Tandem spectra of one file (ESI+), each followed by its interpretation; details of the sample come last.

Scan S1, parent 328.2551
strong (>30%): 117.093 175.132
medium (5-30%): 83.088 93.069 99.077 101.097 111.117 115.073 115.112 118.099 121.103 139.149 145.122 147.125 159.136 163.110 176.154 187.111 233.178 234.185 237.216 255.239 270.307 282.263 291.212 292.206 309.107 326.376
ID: Fragments with one fitting formula: 139.149 C10H19+, 121.103 C9H13+, 111.117 C8H15+. Formula: undetermined. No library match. tR 6.9 min.

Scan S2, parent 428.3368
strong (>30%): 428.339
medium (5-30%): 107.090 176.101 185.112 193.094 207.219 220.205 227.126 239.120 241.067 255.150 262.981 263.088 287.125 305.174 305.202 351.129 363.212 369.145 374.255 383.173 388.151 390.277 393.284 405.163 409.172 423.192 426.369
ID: Tentative composition C24H46NO5+. Another ion of the same compound would help confirm this. Some main peaks are unassigned, so the spectrum may be mixed. tR 5.9 min.

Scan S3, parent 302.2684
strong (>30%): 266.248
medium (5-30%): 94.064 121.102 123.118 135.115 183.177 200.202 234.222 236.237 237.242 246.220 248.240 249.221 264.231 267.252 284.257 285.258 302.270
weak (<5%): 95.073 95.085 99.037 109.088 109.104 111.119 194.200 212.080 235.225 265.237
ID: A weak lead: SPB 17:1;O3, C17H35NO3, [M+H]+. tR 4.5 min.
Annotated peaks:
94.064 = C6H8N+
95.085 = C7H11+
121.102 = C9H13+
123.118 = C9H15+
200.202 = C12H26NO+
234.222 = C16H28N+ (loss of CH8O3)
236.237 = C16H30N+ (loss of CH6O3)
248.240 = C17H30N+ (loss of 3 H2O)
249.221 = C17H29O+ (loss of 2 H2O + NH3)
266.248 = C17H32NO+ (loss of 2 H2O)
284.257 = C17H34NO2+ (loss of H2O)
302.270 = C17H36NO3+ (precursor)

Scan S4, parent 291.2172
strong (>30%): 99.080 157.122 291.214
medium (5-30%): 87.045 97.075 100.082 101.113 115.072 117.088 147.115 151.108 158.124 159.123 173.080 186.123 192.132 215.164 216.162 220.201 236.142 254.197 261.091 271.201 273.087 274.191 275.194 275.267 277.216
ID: Ion formula C15H31O5+; adduct and structure open. This scan alone may not settle the call. tR 4.1 min.

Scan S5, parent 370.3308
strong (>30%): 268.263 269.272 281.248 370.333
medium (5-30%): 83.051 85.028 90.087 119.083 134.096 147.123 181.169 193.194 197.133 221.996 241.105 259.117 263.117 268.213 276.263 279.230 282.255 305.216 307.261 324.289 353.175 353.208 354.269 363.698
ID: Tentative composition C22H44NO3+. tR 5.9 min.

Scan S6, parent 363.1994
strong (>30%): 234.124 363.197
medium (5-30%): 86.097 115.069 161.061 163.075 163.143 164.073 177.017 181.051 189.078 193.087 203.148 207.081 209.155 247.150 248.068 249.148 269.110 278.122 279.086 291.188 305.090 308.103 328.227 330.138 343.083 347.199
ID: Fragments with one fitting formula: 163.143 C7H19N2O2+, 86.097 C5H12N+. Commonly read as 86.097 (leucine or isoleucine immonium), though other structures fit. Formula: undetermined. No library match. tR 2.6 min.

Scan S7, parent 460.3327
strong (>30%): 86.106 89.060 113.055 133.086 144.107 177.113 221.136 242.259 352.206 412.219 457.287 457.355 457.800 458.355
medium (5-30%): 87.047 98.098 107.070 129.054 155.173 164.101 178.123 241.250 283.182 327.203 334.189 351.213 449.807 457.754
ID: Fragments with one fitting formula: 107.070 C4H11O3+, 98.098 C6H12N+, 89.060 C4H9O2+. Commonly read as 89.060 (polyethylene glycol unit), though other structures fit. Formula: undetermined. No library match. tR 7.1 min.

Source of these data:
Organism or sample type: Homo sapiens
Mass spectrometer: maXis
Time: Week 8
Material: skin swab, armpit
Clinical group: healthy
Method: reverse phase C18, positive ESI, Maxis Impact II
Dataset: Lululemon clothes study
Repository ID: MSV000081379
